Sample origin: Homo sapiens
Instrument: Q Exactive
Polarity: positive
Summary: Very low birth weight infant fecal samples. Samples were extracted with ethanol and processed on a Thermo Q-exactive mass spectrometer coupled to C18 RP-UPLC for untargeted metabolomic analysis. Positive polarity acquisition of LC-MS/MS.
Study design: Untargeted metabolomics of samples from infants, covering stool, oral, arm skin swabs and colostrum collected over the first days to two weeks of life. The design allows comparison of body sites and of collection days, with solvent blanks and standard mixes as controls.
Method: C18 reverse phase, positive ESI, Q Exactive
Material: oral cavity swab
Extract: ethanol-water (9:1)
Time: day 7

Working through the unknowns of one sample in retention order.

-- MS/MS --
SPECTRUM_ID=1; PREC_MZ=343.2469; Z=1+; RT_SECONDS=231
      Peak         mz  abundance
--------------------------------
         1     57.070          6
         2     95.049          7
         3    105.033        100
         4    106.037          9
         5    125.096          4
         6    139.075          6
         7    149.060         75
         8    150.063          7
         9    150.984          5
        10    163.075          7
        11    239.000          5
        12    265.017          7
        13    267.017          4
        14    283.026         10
The ion is C19H35O5+. A better scan would help confirm this.
Assigned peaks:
- 163.075 C10H11O2+
- 149.060 C9H9O2+
- 139.075 C8H11O2+
- 125.096 C8H13O+
- 105.033 C7H5O+
- 95.049 C6H7O+
- 57.070 C4H9+

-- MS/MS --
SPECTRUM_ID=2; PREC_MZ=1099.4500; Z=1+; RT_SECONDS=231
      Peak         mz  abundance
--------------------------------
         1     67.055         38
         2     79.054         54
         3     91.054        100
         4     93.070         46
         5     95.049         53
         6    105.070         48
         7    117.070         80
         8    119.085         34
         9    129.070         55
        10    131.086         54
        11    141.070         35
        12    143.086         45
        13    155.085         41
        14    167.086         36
Low-mass fragments fit 155.085 C12H11+, 143.086 C11H11+, 141.070 C11H9+, 131.086 C10H11+, 129.070 C10H9+, 119.085 C9H11+, 117.070 C9H9+, 105.070 C8H9+, 93.070 C7H9+, 91.054 C7H7+, 79.054 C6H7+, 67.055 C5H7+. Possible markers: 91.054 (benzyl or tropylium).

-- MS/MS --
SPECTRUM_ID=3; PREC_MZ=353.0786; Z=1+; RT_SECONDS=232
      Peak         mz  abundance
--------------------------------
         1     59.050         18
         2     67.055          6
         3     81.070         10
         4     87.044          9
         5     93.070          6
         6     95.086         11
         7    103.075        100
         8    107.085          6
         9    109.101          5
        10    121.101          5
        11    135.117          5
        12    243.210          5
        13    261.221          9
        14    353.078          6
[M+K]+ of C18H18O5; best candidate, uncertain: Diethylene glycol dibenzoate, O=C(OCCOCCOC(=O)c1ccccc1)c1ccccc1. Another ion of the same compound would help confirm this.
Assigned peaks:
- 353.078 C18H18KO5+ precursor
- 135.117 C10H15+
- 121.101 C9H13+
- 109.101 C8H13+
- 107.085 C8H11+
- 103.075 C5H11O2+
- 95.086 C7H11+
- 93.070 C7H9+
- 87.044 C4H7O2+
- 81.070 C6H9+
- 67.055 C5H7+
- 59.050 C3H7O+
